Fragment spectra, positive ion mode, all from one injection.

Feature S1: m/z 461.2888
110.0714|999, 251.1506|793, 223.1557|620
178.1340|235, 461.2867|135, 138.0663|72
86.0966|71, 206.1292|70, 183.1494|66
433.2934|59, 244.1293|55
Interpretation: Small ions: 138.0663 C6H8N3O+, 110.0714 C5H8N3+, 86.0966 C5H12N+. No confident formula. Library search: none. Eluted at 2.9 min.

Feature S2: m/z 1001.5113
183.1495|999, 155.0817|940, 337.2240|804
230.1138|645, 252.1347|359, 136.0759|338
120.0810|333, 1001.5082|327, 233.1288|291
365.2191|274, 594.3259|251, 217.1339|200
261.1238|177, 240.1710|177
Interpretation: [M+H]+ of C50H68N10O12; a weak lead is CCC(C)C(NC(=O)C1CCCN1C(=O)CNC(=O)C1CCCN1C(=O)C(Cc1ccccc1)NC(=O)C1CCCN1C(=O)C(N)Cc1ccc(O)cc1)C(=O)N1CCCC1C(=O)NC(CC(N)=O)C(=O)O or something close to it. Eluted at 2.8 min.
Ranked candidates for C50H68N10O12 [M+H]+: CCC(C)C(NC(=O)C1CCCN1C(=O)CNC(=O)C1CCCN1C(=O)C(Cc1ccccc1)NC(=O)C1CCCN1C(=O)C(N)Cc1ccc(O)cc1)C(=O)N1CCCC1C(=O)NC(CC(N)=O)C(=O)O: 39%; none of these: 61%
Peaks: 120.0810 C8H10N+; 136.0759 C8H10NO+; 155.0817 C7H11N2O2+; 183.1495 C10H19N2O+; 217.1339 C13H17N2O+; 230.1138 C9H16N3O4+; 233.1288 C13H17N2O2+; 240.1710 C12H22N3O2+; 252.1347 C12H18N3O3+; 261.1238 C14H17N2O3+; 1001.5082 C50H69N10O12+ (precursor)

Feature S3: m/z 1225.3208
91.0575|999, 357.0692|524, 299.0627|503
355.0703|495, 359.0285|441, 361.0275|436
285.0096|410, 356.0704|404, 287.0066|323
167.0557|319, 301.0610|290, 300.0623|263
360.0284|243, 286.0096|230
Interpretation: No confident formula. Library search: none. Eluted at 6.2 min.

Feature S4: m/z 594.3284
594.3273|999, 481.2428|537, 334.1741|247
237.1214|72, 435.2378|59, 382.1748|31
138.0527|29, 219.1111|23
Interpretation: [M+Na]+ of C30H45N5O6; a weak lead is CC(C)CC(NC(=O)C(Cc1ccccc1)NC(=O)C1CCCN1C(=O)C1CCCN1C(=O)C(N)C(C)C)C(=O)O or something close to it. Likely class: Polypeptides. Eluted at 3.0 min.
Ranked candidates for C30H45N5O6 [M+Na]+: CC(C)CC(NC(=O)C(Cc1ccccc1)NC(=O)C1CCCN1C(=O)C1CCCN1C(=O)C(N)C(C)C)C(=O)O: 37%; CCC(C)C(NC(=O)C(Cc1ccccc1)NC(=O)C1CCCN1C(=O)C1CCCN1C(=O)C(N)C(C)C)C(=O)O (in silico): 7%; none of these: 56%
Peaks: 138.0527 C5H9NNaO2+; 219.1111 C10H16N2NaO2+; 237.1214 C10H18N2NaO3+; 594.3273 C30H45N5NaO6+ (precursor)

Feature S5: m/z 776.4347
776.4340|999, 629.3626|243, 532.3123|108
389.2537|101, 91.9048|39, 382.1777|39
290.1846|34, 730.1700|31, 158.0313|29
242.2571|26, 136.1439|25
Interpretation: Ion C39H59N7NaO8+, likely [M+Na]+ of C39H59N7O8; structure open. Eluted at 3.1 min.
Ranked candidates for C39H59N7O8 [M+Na]+: CC(C)C(N)C(=O)N1CCCC1C(=O)NC(C(=O)NC(C(=O)N1CCCC1C(=O)N1CCCC1C(=O)NC(Cc1ccccc1)C(=O)O)C(C)C)C(C)C (in silico): 14%; none of these: 86%
Peaks: 290.1846 C14H25N3NaO2+; 776.4340 C39H59N7NaO8+ (precursor)

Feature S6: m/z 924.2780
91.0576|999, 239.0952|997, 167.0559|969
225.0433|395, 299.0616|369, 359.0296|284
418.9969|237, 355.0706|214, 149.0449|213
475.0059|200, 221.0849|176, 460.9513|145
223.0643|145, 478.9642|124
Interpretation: Likely siloxane background ion. Eluted at 6.0 min.

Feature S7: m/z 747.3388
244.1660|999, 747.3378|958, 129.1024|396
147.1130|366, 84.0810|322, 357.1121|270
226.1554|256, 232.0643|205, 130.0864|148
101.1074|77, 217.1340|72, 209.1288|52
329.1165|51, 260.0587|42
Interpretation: Small ions: 147.1130 C6H15N2O2+, 130.0864 C6H12NO2+, 129.1024 C6H13N2O+, 101.1074 C5H13N2+, 84.0810 C5H10N+. No confident formula. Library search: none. Eluted at 2.9 min.

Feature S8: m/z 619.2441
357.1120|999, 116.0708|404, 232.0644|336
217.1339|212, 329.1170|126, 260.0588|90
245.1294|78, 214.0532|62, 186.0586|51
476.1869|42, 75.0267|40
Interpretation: Best ion formula, uncertain: C29H39N4O9S+. Eluted at 3.4 min.
Peaks: 75.0267 C3H7S+; 116.0708 C5H10NO2+; 186.0586 C8H12NO2S+; 214.0532 C9H12NO3S+; 217.1339 C13H17N2O+; 232.0644 C9H14NO4S+; 245.1294 C14H17N2O2+; 260.0588 C10H14NO5S+; 357.1120 C15H21N2O6S+; 476.1869 C23H30N3O6S+

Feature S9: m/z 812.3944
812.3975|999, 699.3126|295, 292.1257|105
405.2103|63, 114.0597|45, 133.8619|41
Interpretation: Ion C41H55N7NaO9+, likely [M+Na]+ of C41H55N7O9; structure open. This scan alone may not settle the call. Eluted at 3.1 min.
Ranked candidates for C41H55N7O9 [M+Na]+: CCC(C)C(NC(=O)C1CCCN1C(=O)CNC(=O)C1CCCN1C(=O)C(Cc1ccccc1)NC(=O)C1CCCN1C(=O)C(N)Cc1ccc(O)cc1)C(=O)O: 39%; CC(C)CC(NC(=O)C1CCCN1C(=O)CNC(=O)C1CCCN1C(=O)C(Cc1ccccc1)NC(=O)C1CCCN1C(=O)C(N)Cc1ccc(O)cc1)C(=O)O (in silico): 3%; none of these: 58%

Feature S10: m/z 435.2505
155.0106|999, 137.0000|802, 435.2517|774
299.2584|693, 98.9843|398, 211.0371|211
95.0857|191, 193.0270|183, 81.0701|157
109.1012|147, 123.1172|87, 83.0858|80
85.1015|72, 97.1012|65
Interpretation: Tentatively the lipid LPG 15:0 (C21H43O9P, [M+H-2H2O]+). Eluted at 4.9 min.
Peaks: 81.0701 C6H9+; 83.0858 C6H11+; 85.1015 C6H13+; 95.0857 C7H11+; 97.1012 C7H13+; 98.9843 H4O4P+; 109.1012 C8H13+; 123.1172 C9H15+; 137.0000 C3H6O4P+; 155.0106 C3H8O5P+; 193.0270 C6H10O5P+; 211.0371 C6H12O6P+; 299.2584 C18H35O3+; 435.2517 C21H40O7P+ (precursor)

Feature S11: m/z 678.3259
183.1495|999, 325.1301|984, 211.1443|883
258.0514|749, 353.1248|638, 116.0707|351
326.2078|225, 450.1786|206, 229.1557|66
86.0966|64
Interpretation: Small ions: 116.0707 C5H10NO2+, 86.0966 C5H12N+. No confident formula. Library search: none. Eluted at 4.2 min.

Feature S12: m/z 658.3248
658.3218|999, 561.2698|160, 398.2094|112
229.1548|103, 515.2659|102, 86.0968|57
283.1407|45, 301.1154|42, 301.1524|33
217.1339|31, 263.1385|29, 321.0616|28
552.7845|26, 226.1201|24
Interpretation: Best ion formula, uncertain: C34H45N5NaO7+. Eluted at 2.8 min.
Peaks: 86.0968 C5H12N+; 217.1339 C13H17N2O+; 226.1201 C13H17NNaO+; 229.1548 C11H21N2O3+; 263.1385 C14H19N2O3+; 321.0616 C16H9N4O4+; 658.3218 C34H45N5NaO7+ (precursor)

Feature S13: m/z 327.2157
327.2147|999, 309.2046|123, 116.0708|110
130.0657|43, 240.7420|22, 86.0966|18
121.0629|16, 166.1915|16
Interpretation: Losses from the precursor: H2O to 309.2046. Small ions: 130.0657 C9H8N+, 116.0708 C5H10NO2+, 86.0966 C5H12N+. No confident formula. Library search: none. Eluted at 3.6 min.

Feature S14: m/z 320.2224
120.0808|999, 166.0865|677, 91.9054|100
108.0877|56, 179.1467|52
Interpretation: Tentatively Phe-C10:0, CCCCCCCCCC(=O)NC(Cc1ccccc1)C(=O)O (C19H29NO3, [M+H]+). Likely class: Carboxylic acids and derivatives. Eluted at 5.1 min.
Ranked candidates for C19H29NO3 [M+H]+: Phe-C10:0, CCCCCCCCCC(=O)NC(Cc1ccccc1)C(=O)O: 64%; 2-(3,7-dimethyloctanoylamino)-3-phenylpropanoic acid, CC(C)CCCC(C)CC(=O)NC(Cc1ccccc1)C(=O)O: 6%; none of these: 30%
Peaks: 120.0808 C8H10N+; 166.0865 C9H12NO2+

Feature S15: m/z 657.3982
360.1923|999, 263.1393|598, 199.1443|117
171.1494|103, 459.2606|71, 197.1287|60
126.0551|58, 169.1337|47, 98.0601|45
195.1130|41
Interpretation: [M+H]+ of C34H52N6O7; probably CC(C)C(N)C(=O)NC(C(=O)NC(C(=O)N1CCCC1C(=O)N1CCCC1C(=O)NC(Cc1ccccc1)C(=O)O)C(C)C)C(C)C or a near isomer. Likely class: Polypeptides. Eluted at 2.9 min.
Ranked candidates for C34H52N6O7 [M+H]+: CC(C)C(N)C(=O)NC(C(=O)NC(C(=O)N1CCCC1C(=O)N1CCCC1C(=O)NC(Cc1ccccc1)C(=O)O)C(C)C)C(C)C: 72%; none of these: 28%
Peaks: 98.0601 C5H8NO+; 126.0551 C6H8NO2+; 169.1337 C9H17N2O+; 171.1494 C9H19N2O+; 195.1130 C10H15N2O2+; 197.1287 C10H17N2O2+; 199.1443 C10H19N2O2+; 263.1393 C14H19N2O3+; 360.1923 C19H26N3O4+; 459.2606 C24H35N4O5+

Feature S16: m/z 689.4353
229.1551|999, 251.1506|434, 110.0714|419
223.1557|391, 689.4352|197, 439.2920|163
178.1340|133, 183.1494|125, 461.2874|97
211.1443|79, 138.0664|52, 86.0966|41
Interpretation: [M+H]+ of C34H56N8O7; a weak lead is CC(C)CC(NC(=O)C1CCCN1C(=O)C(CC(C)C)NC(=O)C1CCCN1C(=O)C(CC(C)C)NC(=O)C(N)Cc1cnc[nH]1)C(=O)O or something close to it. Eluted at 2.9 min.
Ranked candidates for C34H56N8O7 [M+H]+: CC(C)CC(NC(=O)C1CCCN1C(=O)C(CC(C)C)NC(=O)C1CCCN1C(=O)C(CC(C)C)NC(=O)C(N)Cc1cnc[nH]1)C(=O)O: 16%; CC(C)CC(N)C(=O)NC(Cc1cnc[nH]1)C(=O)NC(CC(C)C)C(=O)N1CCCC1C(=O)NC(CC(C)C)C(=O)N1CCCC1C(=O)O: 4%; none of these: 80%
Peaks: 86.0966 C5H12N+; 110.0714 C5H8N3+; 138.0664 C6H8N3O+; 178.1340 C10H16N3+; 183.1494 C10H19N2O+; 211.1443 C11H19N2O2+; 223.1557 C11H19N4O+; 229.1551 C11H21N2O3+; 461.2874 C23H37N6O4+; 689.4352 C34H57N8O7+ (precursor)

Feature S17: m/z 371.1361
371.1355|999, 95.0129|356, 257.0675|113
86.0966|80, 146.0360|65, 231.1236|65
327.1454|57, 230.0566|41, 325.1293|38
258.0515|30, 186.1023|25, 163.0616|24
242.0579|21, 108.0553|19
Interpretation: Best ion formula, uncertain: C18H19N4O5+. Eluted at 3.8 min.
Peaks: 86.0966 C5H12N+; 95.0129 C5H3O2+; 108.0553 C5H6N3+; 163.0616 C7H7N4O+; 186.1023 C11H12N3+; 230.0566 C11H8N3O3+; 231.1236 C12H15N4O+; 257.0675 C12H9N4O3+; 258.0515 C12H8N3O4+; 325.1293 C17H17N4O3+ (loss of CH2O2); 327.1454 C17H19N4O3+ (loss of CO2); 371.1355 C18H19N4O5+ (precursor)

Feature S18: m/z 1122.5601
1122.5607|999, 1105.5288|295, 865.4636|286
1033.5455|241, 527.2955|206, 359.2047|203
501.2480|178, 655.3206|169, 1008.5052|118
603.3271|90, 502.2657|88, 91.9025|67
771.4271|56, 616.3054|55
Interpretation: Ion C55H77N11NaO13+, likely [M+Na]+ of C55H77N11O13; structure open. Likely class: Carboxylic acids and derivatives. This ion alone may not settle the call. Eluted at 2.9 min.
Peaks: 1033.5455 C53H74N10NaO10+ (loss of C2H3NO3); 1105.5288 C55H74N10NaO13+ (loss of NH3); 1122.5607 C55H77N11NaO13+ (precursor)

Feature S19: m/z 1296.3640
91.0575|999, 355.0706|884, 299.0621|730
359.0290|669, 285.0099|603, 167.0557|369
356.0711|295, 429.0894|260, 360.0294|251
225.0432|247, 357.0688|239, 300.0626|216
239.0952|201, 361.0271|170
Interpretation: Likely siloxane background ion. Eluted at 6.0 min.

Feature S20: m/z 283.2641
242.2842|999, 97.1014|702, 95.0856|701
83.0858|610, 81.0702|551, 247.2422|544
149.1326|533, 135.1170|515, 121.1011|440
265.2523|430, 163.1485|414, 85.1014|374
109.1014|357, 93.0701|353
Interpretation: Ion C18H35O2+, likely [M+H]+ of C18H34O2; structure open. Eluted at 5.4 min.
Peaks: 81.0702 C6H9+; 83.0858 C6H11+; 85.1014 C6H13+; 93.0701 C7H9+; 95.0856 C7H11+; 97.1014 C7H13+; 109.1014 C8H13+; 121.1011 C9H13+; 135.1170 C10H15+; 149.1326 C11H17+; 247.2422 C18H31+ (loss of 2 H2O); 265.2523 C18H33O+ (loss of H2O)

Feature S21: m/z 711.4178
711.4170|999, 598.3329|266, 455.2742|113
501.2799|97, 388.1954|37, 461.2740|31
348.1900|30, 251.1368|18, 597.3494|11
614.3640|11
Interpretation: Ion C34H56N8NaO7+, likely [M+Na]+ of C34H56N8O7; structure open. Eluted at 2.9 min.
Ranked candidates for C34H56N8O7 [M+Na]+: CC(C)CC(NC(=O)C1CCCN1C(=O)C(CC(C)C)NC(=O)C1CCCN1C(=O)C(CC(C)C)NC(=O)C(N)Cc1cnc[nH]1)C(=O)O: 27%; none of these: 73%

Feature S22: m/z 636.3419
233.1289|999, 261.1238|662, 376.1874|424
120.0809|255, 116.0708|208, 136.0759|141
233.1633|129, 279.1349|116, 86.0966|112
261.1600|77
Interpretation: Ion C34H46N5O7+, likely [M+H]+ of C34H45N5O7; structure open. This scan alone may not settle the call. Eluted at 3.2 min.
Ranked candidates for C34H45N5O7 [M+H]+: CC(C)CC(NC(=O)C(N)Cc1ccccc1)C(=O)N1CCCC1C(=O)NC(Cc1ccc(O)cc1)C(=O)N1CCCC1C(=O)O (in silico): 5%; CCC(C)C(NC(=O)C(N)Cc1ccccc1)C(=O)N1CCCC1C(=O)NC(Cc1ccc(O)cc1)C(=O)N1CCCC1C(=O)O (in silico): 5%; none of these: 90%
Peaks: 86.0966 C5H12N+; 116.0708 C5H10NO2+; 120.0809 C8H10N+; 136.0759 C8H10NO+; 233.1289 C13H17N2O2+; 261.1238 C14H17N2O3+; 261.1600 C15H21N2O2+; 279.1349 C14H19N2O4+; 376.1874 C19H26N3O5+

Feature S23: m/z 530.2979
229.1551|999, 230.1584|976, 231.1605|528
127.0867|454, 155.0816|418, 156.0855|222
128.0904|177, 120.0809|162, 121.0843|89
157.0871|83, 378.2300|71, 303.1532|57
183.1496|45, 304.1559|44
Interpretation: [M+H]+ of C27H39N5O6; a weak lead is CCC(C)C(NC(=O)C1CCCN1C(=O)C(Cc1ccccc1)NC(=O)C1CCCN1C(=O)CN)C(=O)O or something close to it. Likely class: Polypeptides. Eluted at 2.9 min.
Ranked candidates for C27H39N5O6 [M+H]+: CCC(C)C(NC(=O)C1CCCN1C(=O)C(Cc1ccccc1)NC(=O)C1CCCN1C(=O)CN)C(=O)O: 30%; CC(C)CC(NC(=O)C1CCCN1C(=O)C(Cc1ccccc1)NC(=O)C1CCCN1C(=O)CN)C(=O)O: 11%; none of these: 59%
Peaks: 120.0809 C8H10N+; 127.0867 C6H11N2O+; 155.0816 C7H11N2O2+; 183.1496 C10H19N2O+; 229.1551 C11H21N2O3+; 304.1559 C17H22NO4+

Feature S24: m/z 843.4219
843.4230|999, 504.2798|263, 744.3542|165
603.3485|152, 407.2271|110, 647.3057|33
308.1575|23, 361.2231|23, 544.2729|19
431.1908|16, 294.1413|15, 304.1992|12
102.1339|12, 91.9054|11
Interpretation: Best ion formula, uncertain: C38H60N8NaO12+. Eluted at 2.8 min.
Ranked candidates for C38H60N8O12 [M+Na]+: CC(C)CC(NC(=O)C(NC(=O)C1CCCN1C(=O)C(CCC(=O)O)NC(=O)C1CCC(=O)N1)C(C)C)C(=O)NCC(=O)N1CCCC1C(=O)NC(C(=O)O)C(C)C (in silico): 10%; none of these: 90%

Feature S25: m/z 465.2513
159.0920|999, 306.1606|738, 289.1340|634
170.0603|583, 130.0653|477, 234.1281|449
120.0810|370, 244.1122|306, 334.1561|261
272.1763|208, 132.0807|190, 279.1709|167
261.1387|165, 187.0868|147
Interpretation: [M+H]+ of C26H32N4O4; a weak lead is CC(C)CC(NC(=O)C(Cc1ccccc1)NC(=O)C(N)Cc1c[nH]c2ccccc12)C(=O)O or something close to it. Likely class: Polypeptides. Eluted at 3.3 min.
Ranked candidates for C26H32N4O4 [M+H]+: CC(C)CC(NC(=O)C(Cc1ccccc1)NC(=O)C(N)Cc1c[nH]c2ccccc12)C(=O)O: 18%; CCC(C)C(NC(=O)C(Cc1ccccc1)NC(=O)C(N)Cc1c[nH]c2ccccc12)C(=O)O: 10%; none of these: 72%
Peaks: 120.0810 C8H10N+; 130.0653 C9H8N+; 132.0807 C9H10N+; 159.0920 C10H11N2+; 170.0603 C11H8NO+; 187.0868 C11H11N2O+; 234.1281 C17H16N+; 244.1122 C18H14N+; 261.1387 C18H17N2+; 272.1763 C16H22N3O+; 279.1709 C15H23N2O3+; 289.1340 C19H17N2O+; 306.1606 C19H20N3O+; 334.1561 C20H20N3O2+

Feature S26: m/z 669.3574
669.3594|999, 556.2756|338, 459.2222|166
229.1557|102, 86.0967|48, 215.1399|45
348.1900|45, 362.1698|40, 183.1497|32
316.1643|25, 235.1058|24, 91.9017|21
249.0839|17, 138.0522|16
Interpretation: Ion C32H50N6NaO8+, likely [M+Na]+ of C32H50N6O8; structure open. This scan alone may not settle the call. Eluted at 3.0 min.
Peaks: 86.0967 C5H12N+; 138.0522 C5H9NNaO2+; 183.1497 C10H19N2O+; 235.1058 C10H16N2NaO3+; 669.3594 C32H50N6NaO8+ (precursor)

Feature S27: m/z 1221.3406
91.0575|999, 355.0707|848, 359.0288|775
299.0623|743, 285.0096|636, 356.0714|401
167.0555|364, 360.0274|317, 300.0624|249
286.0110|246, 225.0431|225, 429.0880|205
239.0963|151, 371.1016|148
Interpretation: Likely siloxane background ion. Eluted at 5.6 min.

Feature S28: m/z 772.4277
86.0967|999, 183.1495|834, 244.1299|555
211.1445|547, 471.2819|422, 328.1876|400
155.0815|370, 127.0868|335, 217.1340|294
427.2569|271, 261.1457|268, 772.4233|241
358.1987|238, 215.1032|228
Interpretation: Best ion formula, uncertain: C38H58N7O10+. Eluted at 3.1 min.
Peaks: 86.0967 C5H12N+; 127.0868 C6H11N2O+; 155.0815 C7H11N2O2+; 183.1495 C10H19N2O+; 211.1445 C11H19N2O2+; 217.1340 C13H17N2O+; 471.2819 C22H39N4O7+; 772.4233 C38H58N7O10+ (precursor)

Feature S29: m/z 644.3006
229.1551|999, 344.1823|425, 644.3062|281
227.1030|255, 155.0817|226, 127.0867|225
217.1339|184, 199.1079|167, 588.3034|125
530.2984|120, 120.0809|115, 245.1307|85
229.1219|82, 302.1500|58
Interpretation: Small ions: 155.0817 C7H11N2O2+, 127.0867 C6H11N2O+, 120.0809 C8H10N+. No confident formula. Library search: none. Eluted at 2.8 min.

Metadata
Organism: Bacillus subtilis
MS platform: Q Exactive
Data set: Bacillus-Fungus interaction IV
Tags: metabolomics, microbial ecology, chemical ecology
